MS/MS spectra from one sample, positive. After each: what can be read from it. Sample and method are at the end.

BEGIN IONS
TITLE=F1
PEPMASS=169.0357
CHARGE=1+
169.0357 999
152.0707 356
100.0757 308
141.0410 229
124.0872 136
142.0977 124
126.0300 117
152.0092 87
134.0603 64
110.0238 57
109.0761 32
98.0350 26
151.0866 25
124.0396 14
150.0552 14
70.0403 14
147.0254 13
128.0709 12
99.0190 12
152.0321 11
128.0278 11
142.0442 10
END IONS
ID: Ion formula C5H5N4O3+; adduct and structure open. It comes off at 20 s.

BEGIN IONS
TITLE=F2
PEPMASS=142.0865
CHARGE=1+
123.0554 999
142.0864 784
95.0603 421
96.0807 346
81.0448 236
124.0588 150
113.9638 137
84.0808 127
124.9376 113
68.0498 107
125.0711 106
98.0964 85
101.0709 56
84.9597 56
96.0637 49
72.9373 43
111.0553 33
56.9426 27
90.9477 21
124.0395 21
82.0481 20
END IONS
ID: Ion formula probably C7H12NO2+. May be an in-source fragment. Some main peaks are unassigned, so the spectrum may be mixed. It comes off at 17 s.

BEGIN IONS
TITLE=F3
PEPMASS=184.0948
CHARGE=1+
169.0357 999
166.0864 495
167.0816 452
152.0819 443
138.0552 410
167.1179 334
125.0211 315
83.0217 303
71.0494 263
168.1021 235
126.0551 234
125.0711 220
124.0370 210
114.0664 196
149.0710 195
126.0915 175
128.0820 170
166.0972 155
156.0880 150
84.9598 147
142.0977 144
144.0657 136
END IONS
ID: Ion formula probably C7H15NNaO3+. This ion alone may not settle the call. It comes off at 19 s.

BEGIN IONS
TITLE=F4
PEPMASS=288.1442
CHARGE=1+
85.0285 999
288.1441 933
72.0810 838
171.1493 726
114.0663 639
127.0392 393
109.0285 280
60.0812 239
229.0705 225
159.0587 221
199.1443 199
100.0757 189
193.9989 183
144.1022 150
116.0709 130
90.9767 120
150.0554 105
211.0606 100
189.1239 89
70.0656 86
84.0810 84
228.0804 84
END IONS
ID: Precursor loses C3H9N to 229.0705. By mass alone: 144.1022 C7H14NO2+, 127.0392 C6H7O3+, 116.0709 C5H10NO2+, 114.0663 C4H8N3O+, 109.0285 C6H5O2+, 100.0757 C5H10NO+, 85.0285 C4H5O2+, 84.0810 C5H10N+, 72.0810 C4H10N+, 70.0656 C4H8N+, 60.0812 C3H10N+. Commonly read as 85.0285 (the acylcarnitine marker), though other structures fit. Formula: undetermined. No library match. It comes off at 29 s.

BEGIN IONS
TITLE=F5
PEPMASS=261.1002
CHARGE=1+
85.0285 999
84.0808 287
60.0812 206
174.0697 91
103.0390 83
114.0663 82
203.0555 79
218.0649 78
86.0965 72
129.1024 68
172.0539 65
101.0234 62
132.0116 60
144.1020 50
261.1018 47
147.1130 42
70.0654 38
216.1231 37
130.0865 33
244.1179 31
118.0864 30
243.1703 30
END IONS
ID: By mass alone: 129.1024 C6H13N2O+, 114.0663 C4H8N3O+, 103.0390 C4H7O3+, 101.0234 C4H5O3+, 86.0965 C5H12N+, 85.0285 C4H5O2+, 84.0808 C5H10N+, 60.0812 C3H10N+. Commonly read as 85.0285 (the acylcarnitine marker), 84.0808 (lysine or pipecolate immonium), though other structures fit. Formula: undetermined. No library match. It comes off at 19 s.

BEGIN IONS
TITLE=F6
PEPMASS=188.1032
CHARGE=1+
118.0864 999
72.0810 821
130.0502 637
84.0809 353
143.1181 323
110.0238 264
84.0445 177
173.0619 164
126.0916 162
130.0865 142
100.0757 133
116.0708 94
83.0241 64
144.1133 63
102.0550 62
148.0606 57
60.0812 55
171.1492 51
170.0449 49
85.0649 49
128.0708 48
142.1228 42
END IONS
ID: Likely formula C7H13N3O3 ([M+H]+, ion C7H14N3O3+). Estimated probability 0.85. It comes off at 21 s.
Peak formulas, by exact mass: m/z 144.1133 C6H14N3O+ loss of CO2 | m/z 130.0865 C6H12NO2+ loss of CH2N2O | m/z 130.0502 C5H8NO3+ loss of C2H6N2 | m/z 128.0708 C6H10NO2+ loss of CH4N2O | m/z 118.0864 C5H12NO2+ loss of C2H2N2O | m/z 116.0708 C5H10NO2+ loss of C2H4N2O | m/z 110.0238 C5H4NO2+ loss of C2H10N2O | m/z 102.0550 C4H8NO2+ loss of C3H6N2O | m/z 100.0757 C5H10NO+ loss of C2H4N2O2 | m/z 85.0649 C5H9O+ | m/z 84.0809 C5H10N+ | m/z 84.0445 C4H6NO+ | m/z 83.0241 C3H3N2O+ | m/z 72.0810 C4H10N+ | m/z 60.0812 C3H10N+

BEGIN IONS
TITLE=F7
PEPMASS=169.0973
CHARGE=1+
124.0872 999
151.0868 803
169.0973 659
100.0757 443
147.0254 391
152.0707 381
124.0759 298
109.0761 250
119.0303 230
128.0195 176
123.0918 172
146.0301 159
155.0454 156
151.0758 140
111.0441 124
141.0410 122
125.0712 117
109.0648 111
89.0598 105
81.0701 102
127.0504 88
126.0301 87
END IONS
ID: Ion formula C8H13N2O2+; adduct and structure open. Estimated probability 0.98. It comes off at 28 s.
Peak formulas, by exact mass: m/z 169.0973 C8H13N2O2+ (precursor) | m/z 152.0707 C8H10NO2+ loss of NH3 | m/z 151.0868 C8H11N2O+ loss of H2O | m/z 127.0504 C5H7N2O2+ loss of C3H6 | m/z 125.0712 C6H9N2O+ loss of C2H4O | m/z 124.0759 C7H10NO+ loss of CH3NO | m/z 123.0918 C7H11N2+ loss of CH2O2 | m/z 111.0441 C6H7O2+ loss of C2H6N2 | m/z 109.0761 C6H9N2+ loss of C2H4O2 | m/z 109.0648 C7H9O+ loss of CH4N2O | m/z 100.0757 C5H10NO+ loss of C3H3NO | m/z 81.0701 C6H9+ loss of C2H4N2O2

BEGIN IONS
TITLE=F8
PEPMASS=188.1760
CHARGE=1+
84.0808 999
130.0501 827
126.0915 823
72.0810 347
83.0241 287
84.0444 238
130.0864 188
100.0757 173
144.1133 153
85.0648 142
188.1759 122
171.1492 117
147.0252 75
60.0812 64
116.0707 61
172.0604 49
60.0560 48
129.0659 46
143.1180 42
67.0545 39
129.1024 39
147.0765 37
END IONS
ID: [M+H]+ of C9H21N3O; best candidate, uncertain: N1-Acetylspermidine, CC(=O)NCCCNCCCCN. A better scan would help confirm this. Estimated probability 0.59. It comes off at 19 s.
Peak formulas, by exact mass: m/z 188.1759 C9H22N3O+ (precursor) | m/z 171.1492 C9H19N2O+ loss of NH3 | m/z 144.1133 C6H14N3O+ loss of C3H8 | m/z 143.1180 C7H15N2O+ loss of C2H7N | m/z 100.0757 C5H10NO+ loss of C4H12N2 | m/z 85.0648 C5H9O+ | m/z 84.0808 C5H10N+ | m/z 84.0444 C4H6NO+ | m/z 72.0810 C4H10N+ | m/z 60.0812 C3H10N+
Candidates for C9H21N3O [M+H]+, with the chance of each: N1-Acetylspermidine, CC(=O)NCCCNCCCCN (0.59) | N8-Acetylspermidine, CC(=O)NCCCCNCCCN (0.03) | none of these (0.38)

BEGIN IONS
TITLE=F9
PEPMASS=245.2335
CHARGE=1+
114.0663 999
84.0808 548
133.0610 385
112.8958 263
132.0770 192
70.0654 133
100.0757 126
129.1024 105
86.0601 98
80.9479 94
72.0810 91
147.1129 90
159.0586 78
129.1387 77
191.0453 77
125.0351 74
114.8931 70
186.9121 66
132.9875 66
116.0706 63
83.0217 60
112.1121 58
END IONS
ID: [M+H]+ of C12H28N4O, probably N1-acetylspermine, CC(=O)NCCCNCCCCNCCCN. A better scan would help confirm this. Estimated probability 0.86. It comes off at 15 s.
Peak formulas, by exact mass: m/z 129.1387 C7H17N2+ (piece *CCCCNCCCN) | m/z 129.1024 C6H13N2O+ (piece *CNCCCNC(C)=O) | m/z 114.0663 C4H8N3O+ | m/z 112.1121 C7H14N+ | m/z 100.0757 C5H10NO+ (piece *CCCNC(C)=O) | m/z 86.0601 C4H8NO+ (piece *CCNC(C)=O) | m/z 84.0808 C5H10N+ | m/z 72.0810 C4H10N+ | m/z 70.0654 C4H8N+
Candidates for C12H28N4O [M+H]+, with the chance of each: N1-acetylspermine, CC(=O)NCCCNCCCCNCCCN (0.86) | none of these (0.14)

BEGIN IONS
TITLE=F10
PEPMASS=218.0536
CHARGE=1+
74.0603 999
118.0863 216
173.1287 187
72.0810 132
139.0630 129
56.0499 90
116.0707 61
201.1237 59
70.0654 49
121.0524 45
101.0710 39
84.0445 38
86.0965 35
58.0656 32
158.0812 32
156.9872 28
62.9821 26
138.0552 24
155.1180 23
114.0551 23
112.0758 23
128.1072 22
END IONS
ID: Ion formula probably C8H9N3NaO3+. This ion alone may not settle the call. It comes off at 21 s.

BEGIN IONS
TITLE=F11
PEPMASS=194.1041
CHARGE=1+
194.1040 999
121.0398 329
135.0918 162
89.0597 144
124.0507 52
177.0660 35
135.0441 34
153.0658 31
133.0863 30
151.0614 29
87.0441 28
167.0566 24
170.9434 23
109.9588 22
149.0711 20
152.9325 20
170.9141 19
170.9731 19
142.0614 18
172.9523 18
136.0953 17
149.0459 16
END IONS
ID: Ion formula probably C8H12N5O+. The call may need more than this one scan. Estimated probability 0.54. It comes off at 27 s.
Peak formulas, by exact mass: m/z 194.1040 C8H12N5O+ (precursor) | m/z 151.0614 C6H7N4O+ loss of C2H5N | m/z 149.0459 C6H5N4O+ loss of C2H7N | m/z 124.0507 C5H6N3O+ loss of C3H6N2 | m/z 121.0398 C6H5N2O+ loss of C2H7N3
Candidates for C8H11N5O [M+H]+, with the chance of each: 2-(dimethylamino)-3-methyl-7H-purin-6-one, CN(C)c1nc(=O)c2[nH]cnc2n1C (0.11) | CN(C)c1nc(O)c2c(ncn2C)n1 (0.06) | 2-(dimethylamino)-9-methyl-1H-purin-6-one, CN(C)c1nc2c(ncn2C)c(=O)[nH]1 (0.04) | none of these (0.79)

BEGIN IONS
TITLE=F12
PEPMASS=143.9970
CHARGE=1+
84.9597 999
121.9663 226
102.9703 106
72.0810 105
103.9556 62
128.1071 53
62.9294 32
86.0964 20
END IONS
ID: Reads as inorganic or metal-containing ion. Estimated probability 0.80. It comes off at 12 s.

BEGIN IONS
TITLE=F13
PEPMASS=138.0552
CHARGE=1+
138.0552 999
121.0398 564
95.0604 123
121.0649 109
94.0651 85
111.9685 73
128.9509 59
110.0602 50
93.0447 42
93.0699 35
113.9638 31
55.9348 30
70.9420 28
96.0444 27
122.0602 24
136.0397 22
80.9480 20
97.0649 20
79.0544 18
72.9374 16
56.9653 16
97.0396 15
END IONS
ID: Ion formula probably C7H8NO2+. It comes off at 29 s.

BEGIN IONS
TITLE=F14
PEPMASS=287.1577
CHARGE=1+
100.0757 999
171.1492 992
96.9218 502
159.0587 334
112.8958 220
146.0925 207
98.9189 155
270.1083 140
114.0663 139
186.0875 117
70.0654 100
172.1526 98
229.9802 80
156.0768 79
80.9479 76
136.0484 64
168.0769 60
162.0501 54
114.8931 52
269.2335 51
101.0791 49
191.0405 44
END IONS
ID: Ion formula probably C11H24N2NaO5+. This ion alone may not settle the call. Estimated probability 0.73. It comes off at 15 s.
Peak formulas, by exact mass: m/z 171.1492 C9H19N2O+ | m/z 100.0757 C5H10NO+ | m/z 70.0654 C4H8N+

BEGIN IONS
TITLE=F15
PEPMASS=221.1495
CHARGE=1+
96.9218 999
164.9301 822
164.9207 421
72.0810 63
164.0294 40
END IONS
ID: Ion formula C9H21N2O4+; adduct and structure open. A better scan would help confirm this. Some main peaks are unassigned, so the spectrum may be mixed. It comes off at 14 s.

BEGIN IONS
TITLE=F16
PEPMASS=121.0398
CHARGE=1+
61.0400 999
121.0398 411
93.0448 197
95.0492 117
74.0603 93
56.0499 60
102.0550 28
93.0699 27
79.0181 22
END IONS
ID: Ion formula probably C6H5N2O+. It comes off at 20 s.

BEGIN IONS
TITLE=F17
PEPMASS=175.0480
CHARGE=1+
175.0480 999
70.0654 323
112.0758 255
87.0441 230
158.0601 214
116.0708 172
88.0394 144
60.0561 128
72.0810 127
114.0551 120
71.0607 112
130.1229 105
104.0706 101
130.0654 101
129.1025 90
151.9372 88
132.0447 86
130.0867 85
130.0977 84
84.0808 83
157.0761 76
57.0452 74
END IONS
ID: Ion formula C7H8N2NaO2+; adduct and structure open. This ion alone may not settle the call. It comes off at 24 s.

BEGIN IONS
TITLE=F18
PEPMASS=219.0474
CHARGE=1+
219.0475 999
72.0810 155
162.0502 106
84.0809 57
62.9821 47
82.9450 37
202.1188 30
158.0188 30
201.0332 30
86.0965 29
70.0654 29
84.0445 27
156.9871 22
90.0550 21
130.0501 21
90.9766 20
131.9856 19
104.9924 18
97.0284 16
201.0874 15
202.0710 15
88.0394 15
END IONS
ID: By mass alone: 88.0394 C3H6NO2+, 84.0445 C4H6NO+. Commonly read as 84.0445 (glutamate or glutamine fragment), though other structures fit. Formula: undetermined. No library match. It comes off at 17 s.

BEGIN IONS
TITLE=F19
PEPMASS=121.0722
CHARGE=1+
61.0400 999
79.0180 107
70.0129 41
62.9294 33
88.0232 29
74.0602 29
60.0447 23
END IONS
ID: Ion formula probably C2H9N4O2+. Estimated probability 0.90. It comes off at 30 s.

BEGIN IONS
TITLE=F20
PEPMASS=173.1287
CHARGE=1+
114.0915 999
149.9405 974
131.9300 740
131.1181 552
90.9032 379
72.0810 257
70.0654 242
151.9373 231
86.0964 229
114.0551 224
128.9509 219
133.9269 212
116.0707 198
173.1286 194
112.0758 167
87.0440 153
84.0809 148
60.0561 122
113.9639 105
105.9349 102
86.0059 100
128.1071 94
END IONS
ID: Likely formula C8H16N2O2 ([M+H]+, ion C8H17N2O2+). Estimated probability 0.88. It comes off at 30 s.
Peak formulas, by exact mass: m/z 173.1286 C8H17N2O2+ (precursor) | m/z 131.1181 C6H15N2O+ loss of C2H2O | m/z 128.1071 C7H14NO+ loss of CH3NO | m/z 116.0707 C5H10NO2+ loss of C3H7N | m/z 114.0915 C6H12NO+ loss of C2H5NO | m/z 114.0551 C5H8NO2+ loss of C3H9N | m/z 112.0758 C6H10NO+ loss of C2H7NO | m/z 87.0440 C4H7O2+ loss of C4H10N2 | m/z 86.0964 C5H12N+ loss of C3H5NO2 | m/z 84.0809 C5H10N+ loss of C3H7NO2 | m/z 72.0810 C4H10N+ | m/z 70.0654 C4H8N+
Candidates for C8H16N2O2 [M+H]+, with the chance of each: N-(4-acetamidobutyl)acetamide, CC(=O)NCCCCNC(C)=O (0.16) | CC(=O)C(=O)NCCCCCN (in silico) (0.12) | none of these (0.72)

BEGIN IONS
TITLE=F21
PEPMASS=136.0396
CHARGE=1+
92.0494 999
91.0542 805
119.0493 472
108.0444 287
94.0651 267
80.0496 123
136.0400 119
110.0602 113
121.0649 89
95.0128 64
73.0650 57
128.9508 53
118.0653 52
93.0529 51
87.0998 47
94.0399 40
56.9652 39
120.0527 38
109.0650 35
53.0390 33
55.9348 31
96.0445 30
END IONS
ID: Ion formula probably C7H6NO2+. It comes off at 24 s.

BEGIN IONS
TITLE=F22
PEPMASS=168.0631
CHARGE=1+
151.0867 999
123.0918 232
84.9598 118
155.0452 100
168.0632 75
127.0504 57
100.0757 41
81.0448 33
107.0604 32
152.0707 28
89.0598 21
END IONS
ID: Ion formula C6H11NNaO3+; adduct and structure open. This ion alone may not settle the call. Some main peaks are unassigned, so the spectrum may be mixed. It comes off at 26 s.

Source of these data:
Source: Homo sapiens
Acquired on: Q Exactive
Study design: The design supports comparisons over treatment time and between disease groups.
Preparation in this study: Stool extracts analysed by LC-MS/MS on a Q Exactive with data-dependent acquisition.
Sample metadata: time: week 2; material: feces; clinical group: Crohn's disease
Study: Untargeted Metabolomics Samples UCSD
Keywords: untargeted metabolomics, LCMS
MassIVE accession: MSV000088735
